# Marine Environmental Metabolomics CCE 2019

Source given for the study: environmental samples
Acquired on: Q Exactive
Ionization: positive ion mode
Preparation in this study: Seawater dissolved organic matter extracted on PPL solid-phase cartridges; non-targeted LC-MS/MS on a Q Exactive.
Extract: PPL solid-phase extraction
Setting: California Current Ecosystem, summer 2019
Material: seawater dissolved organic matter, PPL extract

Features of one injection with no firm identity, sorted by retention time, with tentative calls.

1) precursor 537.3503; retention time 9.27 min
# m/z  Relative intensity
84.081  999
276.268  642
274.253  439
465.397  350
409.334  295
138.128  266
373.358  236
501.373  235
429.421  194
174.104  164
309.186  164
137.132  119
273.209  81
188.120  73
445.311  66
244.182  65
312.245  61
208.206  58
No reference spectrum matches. No formula scored well. By mass alone: 138.128 C9H16N+, 137.132 C10H17+, 84.081 C5H10N+. Possible markers: 84.081 (lysine or pipecolate immonium).

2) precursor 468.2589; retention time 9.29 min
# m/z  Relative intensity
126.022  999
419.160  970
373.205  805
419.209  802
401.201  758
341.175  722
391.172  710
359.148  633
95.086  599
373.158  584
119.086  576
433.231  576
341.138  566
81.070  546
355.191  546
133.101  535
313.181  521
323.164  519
Composition C24H38NO8+; not identified further. This scan alone may not settle the call.

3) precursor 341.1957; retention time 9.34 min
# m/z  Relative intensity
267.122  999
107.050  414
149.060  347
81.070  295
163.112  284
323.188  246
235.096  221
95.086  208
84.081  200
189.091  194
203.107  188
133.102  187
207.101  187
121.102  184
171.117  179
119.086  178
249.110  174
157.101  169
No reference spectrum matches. No formula scored well. By mass alone: 163.112 C11H15O+, 133.102 C10H13+, 121.102 C9H13+, 119.086 C9H11+, 107.050 C7H7O+, 95.086 C7H11+, 84.081 C5H10N+, 81.070 C6H9+. Possible markers: 84.081 (lysine or pipecolate immonium).

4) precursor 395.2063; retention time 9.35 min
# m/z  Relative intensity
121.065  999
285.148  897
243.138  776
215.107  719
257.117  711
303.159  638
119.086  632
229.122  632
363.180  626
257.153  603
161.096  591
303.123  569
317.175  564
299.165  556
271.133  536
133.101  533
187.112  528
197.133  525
Ion formula probably C21H31O7+. Estimated probability 0.75.
Annotated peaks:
119.086 C9H11+
121.065 C8H9O+
133.101 C10H13+
161.096 C11H13O+
187.112 C13H15O+
197.133 C15H17+ (C6H14O7 lost)
215.107 C14H15O2+ (C7H16O5 lost)
229.122 C15H17O2+ (C6H14O5 lost)
243.138 C16H19O2+ (C5H12O5 lost)
285.148 C18H21O3+ (C3H10O4 lost)
299.165 C19H23O3+ (C2H8O4 lost)
303.159 C18H23O4+ (C3H8O3 lost)
317.175 C19H25O4+ (C2H6O3 lost)
363.180 C20H27O6+ (CH4O lost)

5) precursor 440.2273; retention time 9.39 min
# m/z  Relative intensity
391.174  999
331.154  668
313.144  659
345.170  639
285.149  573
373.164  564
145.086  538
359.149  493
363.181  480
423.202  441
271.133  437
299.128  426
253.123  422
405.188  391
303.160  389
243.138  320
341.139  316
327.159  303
Ion C22H34NO8+, likely [M+NH4]+ of C22H30O8; structure open. Estimated probability 0.97.
Annotated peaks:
145.086 C7H13O3+
243.138 C16H19O2+ (C6H15NO6 lost)
303.160 C18H23O4+ (C4H11NO4 lost)
313.144 C19H21O4+ (C3H13NO4 lost)
331.154 C19H23O5+ (C3H11NO3 lost)
341.139 C20H21O5+ (C2H13NO3 lost)
345.170 C20H25O5+ (C2H9NO3 lost)
359.149 C20H23O6+ (C2H11NO2 lost)
363.181 C20H27O6+ (C2H7NO2 lost)
373.164 C21H25O6+ (CH9NO2 lost)
423.202 C22H31O8+ (NH3 lost)

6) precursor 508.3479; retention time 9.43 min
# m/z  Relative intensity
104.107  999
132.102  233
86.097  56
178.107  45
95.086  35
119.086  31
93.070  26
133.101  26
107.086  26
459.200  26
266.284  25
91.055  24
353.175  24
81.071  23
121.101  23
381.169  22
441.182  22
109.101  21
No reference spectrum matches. Candidate ion formulas, none certain: C25H50NO9+, score 0.78. By mass alone: 132.102 C6H14NO2+, 104.107 C5H14NO+, 86.097 C5H12N+. Possible markers: 104.107 (choline).

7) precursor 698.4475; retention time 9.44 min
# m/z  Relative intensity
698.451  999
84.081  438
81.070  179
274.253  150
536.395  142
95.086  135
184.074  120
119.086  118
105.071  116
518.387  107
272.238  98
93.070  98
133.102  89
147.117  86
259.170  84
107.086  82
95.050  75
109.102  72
Ion formula probably C37H64NO11+. This scan alone may not settle the call. Estimated probability 0.69.
Annotated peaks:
81.070 C6H9+
84.081 C5H10N+
93.070 C7H9+
95.050 C6H7O+
95.086 C7H11+
105.071 C8H9+
107.086 C8H11+
109.102 C8H13+
119.086 C9H11+
133.102 C10H13+
147.117 C11H15+
184.074 C9H12O4+•
259.170 C17H23O2+
272.238 C19H30N+
274.253 C19H32N+
536.395 C31H54NO6+ (C6H10O5 lost)
698.451 C37H64NO11+ precursor
Ranked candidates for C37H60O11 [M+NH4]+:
10% CC(=O)OC(C1CC(C)C2C(O)(O1)C(O)C1(C)C3CCC4C(C)(C)C(OC5OCC(O)C(O)C5O)CCC45CC35CCC21C)C(C)(C)O
90% something else

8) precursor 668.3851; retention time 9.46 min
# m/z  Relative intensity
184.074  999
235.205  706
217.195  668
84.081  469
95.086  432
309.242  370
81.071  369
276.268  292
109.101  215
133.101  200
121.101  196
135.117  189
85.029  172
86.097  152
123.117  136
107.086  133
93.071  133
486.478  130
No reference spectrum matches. No formula scored well. By mass alone: 135.117 C10H15+, 133.101 C10H13+, 123.117 C9H15+, 121.101 C9H13+, 109.101 C8H13+, 107.086 C8H11+, 95.086 C7H11+, 93.071 C7H9+, 86.097 C5H12N+, 85.029 C4H5O2+, 84.081 C5H10N+, 81.071 C6H9+. Possible markers: 84.081 (lysine or pipecolate immonium).

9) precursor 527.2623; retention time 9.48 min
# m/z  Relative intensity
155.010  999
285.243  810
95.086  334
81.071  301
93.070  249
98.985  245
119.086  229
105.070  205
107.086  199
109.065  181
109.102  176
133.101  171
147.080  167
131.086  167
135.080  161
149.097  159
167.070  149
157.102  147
Likely the lipid LPI 14:0 (C23H45O12P, [M+H-H2O]+). Estimated probability 0.74.
Annotated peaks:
81.071 C6H9+
93.070 C7H9+
95.086 C7H11+
98.985 H4O4P+
105.070 C8H9+
107.086 C8H11+
109.065 C7H9O+
109.102 C8H13+
119.086 C9H11+
131.086 C10H11+
133.101 C10H13+
135.080 C9H11O+
147.080 C10H11O+
149.097 C10H13O+
155.010 C3H8O5P+
157.102 C12H13+
167.070 C9H11O3+
285.243 C17H33O3+

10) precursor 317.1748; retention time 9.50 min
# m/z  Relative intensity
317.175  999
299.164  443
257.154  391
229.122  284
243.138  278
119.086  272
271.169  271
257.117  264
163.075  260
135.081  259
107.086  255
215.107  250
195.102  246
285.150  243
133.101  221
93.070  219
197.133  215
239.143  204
Ion C19H25O4+, likely [M+H]+ of C19H24O4; structure open. Estimated probability 0.72.
Annotated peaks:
93.070 C7H9+
107.086 C8H11+
119.086 C9H11+ (C10H14O4 lost)
133.101 C10H13+ (C9H12O4 lost)
135.081 C9H11O+ (C10H14O3 lost)
163.075 C10H11O2+ (C9H14O2 lost)
195.102 C11H15O3+ (C8H10O lost)
197.133 C15H17+ (C4H8O4 lost)
215.107 C14H15O2+ (C5H10O2 lost)
239.143 C17H19O+ (C2H6O3 lost)
243.138 C16H19O2+ (C3H6O2 lost)
257.117 C16H17O3+ (C3H8O lost)
257.154 C17H21O2+ (C2H4O2 lost)
271.169 C18H23O2+ (CH2O2 lost)
285.150 C18H21O3+ (CH4O lost)
299.164 C19H23O3+ (H2O lost)
317.175 C19H25O4+ precursor

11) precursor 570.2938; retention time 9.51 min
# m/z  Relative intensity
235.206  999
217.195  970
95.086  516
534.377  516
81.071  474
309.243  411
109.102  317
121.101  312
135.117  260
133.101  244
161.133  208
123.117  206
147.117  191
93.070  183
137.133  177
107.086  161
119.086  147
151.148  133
Ion C25H48NO11S+, likely [M+NH4]+ of C25H44O11S; structure open. Estimated probability 0.86.
Annotated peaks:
81.071 C6H9+
93.070 C7H9+
95.086 C7H11+
107.086 C8H11+
109.102 C8H13+
119.086 C9H11+
121.101 C9H13+
123.117 C9H15+
133.101 C10H13+
135.117 C10H15+
137.133 C10H17+
147.117 C11H15+
151.148 C11H19+
161.133 C12H17+
217.195 C16H25+
235.206 C16H27O+
309.243 C19H33O3+

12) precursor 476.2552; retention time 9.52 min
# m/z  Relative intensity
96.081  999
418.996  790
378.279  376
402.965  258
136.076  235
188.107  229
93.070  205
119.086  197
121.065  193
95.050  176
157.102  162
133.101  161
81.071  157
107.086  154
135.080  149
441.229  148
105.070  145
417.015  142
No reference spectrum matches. No formula scored well. Precursor loses H3PO4 to 378.279. By mass alone: 157.102 C12H13+, 136.076 C8H10NO+, 135.080 C9H11O+, 133.101 C10H13+, 121.065 C8H9O+, 119.086 C9H11+, 107.086 C8H11+, 105.070 C8H9+, 96.081 C6H10N+, 95.050 C6H7O+, 93.070 C7H9+, 81.071 C6H9+. Possible markers: 136.076 (tyrosine immonium).

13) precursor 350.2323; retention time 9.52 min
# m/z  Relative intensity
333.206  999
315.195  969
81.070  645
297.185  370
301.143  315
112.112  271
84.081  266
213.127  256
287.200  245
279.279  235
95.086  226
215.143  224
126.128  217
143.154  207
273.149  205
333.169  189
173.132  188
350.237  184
Composition C20H32NO4+; not identified further. Estimated probability 1.00.
Annotated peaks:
81.070 C6H9+
95.086 C7H11+
173.132 C13H17+ (C7H15NO4 lost)
215.143 C15H19O+ (C5H13NO3 lost)
273.149 C17H21O3+ (C3H11NO lost)
297.185 C20H25O2+ (2 H2O + NH3 lost)
350.237 C20H32NO4+ precursor

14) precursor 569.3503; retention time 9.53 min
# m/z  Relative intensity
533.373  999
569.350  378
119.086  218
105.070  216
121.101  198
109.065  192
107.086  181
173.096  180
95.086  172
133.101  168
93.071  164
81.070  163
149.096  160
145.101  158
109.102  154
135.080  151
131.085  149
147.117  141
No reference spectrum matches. No formula scored well. By mass alone: 149.096 C10H13O+, 147.117 C11H15+, 145.101 C11H13+, 135.080 C9H11O+, 133.101 C10H13+, 131.085 C10H11+, 121.101 C9H13+, 119.086 C9H11+, 109.102 C8H13+, 109.065 C7H9O+, 107.086 C8H11+, 105.070 C8H9+, 95.086 C7H11+, 93.071 C7H9+, 81.070 C6H9+.

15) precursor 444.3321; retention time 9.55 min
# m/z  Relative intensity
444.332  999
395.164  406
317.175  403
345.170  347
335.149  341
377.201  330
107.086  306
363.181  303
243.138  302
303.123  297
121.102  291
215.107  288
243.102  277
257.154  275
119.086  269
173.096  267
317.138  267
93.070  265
Ion formula probably C24H46NO6+.

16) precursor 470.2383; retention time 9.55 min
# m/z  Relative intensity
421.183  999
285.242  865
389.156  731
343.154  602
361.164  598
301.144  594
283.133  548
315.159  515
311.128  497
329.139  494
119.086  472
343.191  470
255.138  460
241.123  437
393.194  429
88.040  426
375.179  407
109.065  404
Composition C23H36NO9+; not identified further. Estimated probability 0.99.
Annotated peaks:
109.065 C7H9O+
119.086 C9H11+
241.123 C16H17O2+
255.138 C17H19O2+
343.154 C20H23O5+ (C3H13NO4 lost)
343.191 C21H27O4+ (C2H9NO5 lost)
361.164 C20H25O6+ (C3H11NO3 lost)

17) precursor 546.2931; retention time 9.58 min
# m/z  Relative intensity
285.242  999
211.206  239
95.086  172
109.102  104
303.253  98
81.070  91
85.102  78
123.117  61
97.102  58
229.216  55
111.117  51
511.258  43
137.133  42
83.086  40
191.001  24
A weak lead: SQMG 14:0, C23H44O11S, [M+NH4]+. Estimated probability 0.67.
Annotated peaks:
81.070 C6H9+
85.102 C6H13+
95.086 C7H11+
97.102 C7H13+
109.102 C8H13+
111.117 C8H15+
123.117 C9H15+
137.133 C10H17+
211.206 C14H27O+
229.216 C14H29O2+
285.242 C17H33O3+
303.253 C17H35O4+
511.258 C23H43O10S+ (H2O + NH3 lost)

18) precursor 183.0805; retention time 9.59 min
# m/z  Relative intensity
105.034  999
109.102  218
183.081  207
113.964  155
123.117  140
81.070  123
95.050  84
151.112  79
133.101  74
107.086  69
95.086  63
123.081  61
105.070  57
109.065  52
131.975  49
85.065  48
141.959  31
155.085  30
[M+H]+ of C13H10O; best candidate, uncertain: Benzophenone, O=C(c1ccccc1)c1ccccc1. Estimated probability 0.69.
Annotated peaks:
95.050 C6H7O+ (C7H4 lost)
105.034 C7H5O+ (C6H6 lost)
183.081 C13H11O+ precursor
Ranked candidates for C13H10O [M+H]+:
69% Benzophenone, O=C(c1ccccc1)c1ccccc1
7% 1-phenylhepta-3,5-diyn-1-one, CC#CC#CCC(=O)c1ccccc1
24% something else

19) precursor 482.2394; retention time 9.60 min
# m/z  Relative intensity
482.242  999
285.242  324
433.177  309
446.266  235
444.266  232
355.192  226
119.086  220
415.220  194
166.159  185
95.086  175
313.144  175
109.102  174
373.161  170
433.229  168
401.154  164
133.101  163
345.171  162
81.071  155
Composition C24H36NO9+; not identified further. Estimated probability 0.97.
Annotated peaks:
81.071 C6H9+
95.086 C7H11+
109.102 C8H13+
119.086 C9H11+
133.101 C10H13+
166.159 C11H20N+
345.171 C20H25O5+ (C4H11NO4 lost)
355.192 C22H27O4+ (C2H9NO5 lost)
415.220 C20H33NO8+•
482.242 C24H36NO9+ precursor

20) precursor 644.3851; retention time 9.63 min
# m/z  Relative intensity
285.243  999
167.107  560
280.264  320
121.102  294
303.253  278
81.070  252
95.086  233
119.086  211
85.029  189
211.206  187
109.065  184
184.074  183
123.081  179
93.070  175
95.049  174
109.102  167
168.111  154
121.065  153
Composition C29H58NO14+; not identified further. Likely class: Glycerolipids. This scan alone may not settle the call. Estimated probability 0.96.
Annotated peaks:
81.070 C6H9+
85.029 C4H5O2+
93.070 C7H9+
95.049 C6H7O+
95.086 C7H11+
109.065 C7H9O+
109.102 C8H13+
119.086 C9H11+
121.065 C8H9O+
121.102 C9H13+
123.081 C8H11O+
167.107 C10H15O2+
184.074 C9H12O4+•
211.206 C14H27O+
280.264 C18H34NO+
285.243 C17H33O3+
303.253 C17H35O4+

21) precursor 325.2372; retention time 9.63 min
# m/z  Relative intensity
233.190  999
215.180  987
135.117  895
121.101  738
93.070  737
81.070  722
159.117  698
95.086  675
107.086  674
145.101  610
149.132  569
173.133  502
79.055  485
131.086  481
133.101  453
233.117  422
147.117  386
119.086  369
Likely the lipid MG 16:3 (C19H32O4, [M+H]+). Estimated probability 0.84.
Annotated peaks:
79.055 C6H7+
81.070 C6H9+
93.070 C7H9+
95.086 C7H11+
107.086 C8H11+
119.086 C9H11+
121.101 C9H13+
131.086 C10H11+ (C9H22O4 lost)
133.101 C10H13+ (C9H20O4 lost)
135.117 C10H15+ (C9H18O4 lost)
145.101 C11H13+ (C8H20O4 lost)
147.117 C11H15+ (C8H18O4 lost)
149.132 C11H17+ (C8H16O4 lost)
159.117 C12H15+ (C7H18O4 lost)
173.133 C13H17+ (C6H16O4 lost)
215.180 C16H23+ (C3H10O4 lost)
233.190 C16H25O+ (C3H8O3 lost)

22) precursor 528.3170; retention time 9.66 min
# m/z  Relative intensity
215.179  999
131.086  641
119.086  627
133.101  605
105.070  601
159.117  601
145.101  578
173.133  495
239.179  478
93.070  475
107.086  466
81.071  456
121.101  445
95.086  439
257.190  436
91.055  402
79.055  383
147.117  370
Ion formula probably C27H46NO9+. Estimated probability 0.60.
Annotated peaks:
79.055 C6H7+
81.071 C6H9+
91.055 C7H7+
93.070 C7H9+
95.086 C7H11+
105.070 C8H9+
107.086 C8H11+
119.086 C9H11+
121.101 C9H13+
131.086 C10H11+
133.101 C10H13+
145.101 C11H13+
147.117 C11H15+
159.117 C12H15+
173.133 C13H17+
215.179 C16H23+
239.179 C18H23+

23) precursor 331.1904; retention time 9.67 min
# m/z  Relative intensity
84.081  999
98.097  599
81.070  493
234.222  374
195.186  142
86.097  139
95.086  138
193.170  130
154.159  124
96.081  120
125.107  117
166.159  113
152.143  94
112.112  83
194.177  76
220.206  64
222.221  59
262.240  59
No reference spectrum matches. No formula scored well. By mass alone: 166.159 C11H20N+, 154.159 C10H20N+, 152.143 C10H18N+, 125.107 C7H13N2+, 112.112 C7H14N+, 98.097 C6H12N+, 96.081 C6H10N+, 95.086 C7H11+, 86.097 C5H12N+, 84.081 C5H10N+, 81.070 C6H9+. Possible markers: 84.081 (lysine or pipecolate immonium).

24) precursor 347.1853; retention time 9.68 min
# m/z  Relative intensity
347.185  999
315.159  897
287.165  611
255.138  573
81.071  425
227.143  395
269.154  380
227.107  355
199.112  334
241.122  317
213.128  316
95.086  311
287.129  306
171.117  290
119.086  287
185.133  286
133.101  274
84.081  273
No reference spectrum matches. No formula scored well. Precursor loses CH4O to 315.159, C2H4O2 to 287.165, C6H10O5 to 185.133. By mass alone: 171.117 C13H15+, 133.101 C10H13+, 119.086 C9H11+, 95.086 C7H11+, 84.081 C5H10N+, 81.071 C6H9+. Possible markers: 84.081 (lysine or pipecolate immonium).

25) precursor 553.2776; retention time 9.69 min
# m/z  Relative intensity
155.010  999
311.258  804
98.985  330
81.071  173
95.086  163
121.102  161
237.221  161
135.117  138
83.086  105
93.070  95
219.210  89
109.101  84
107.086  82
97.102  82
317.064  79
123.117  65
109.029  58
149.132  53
A weak lead: LPI 16:1, C25H47O12P, [M+H-H2O]+. Estimated probability 0.68.
Annotated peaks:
81.071 C6H9+
83.086 C6H11+
93.070 C7H9+
95.086 C7H11+
97.102 C7H13+
98.985 H4O4P+
107.086 C8H11+
109.029 C6H5O2+
109.101 C8H13+
121.102 C9H13+
123.117 C9H15+
135.117 C10H15+
149.132 C11H17+
155.010 C3H8O5P+
219.210 C16H27+
237.221 C16H29O+
311.258 C19H35O3+
317.064 C9H18O10P+
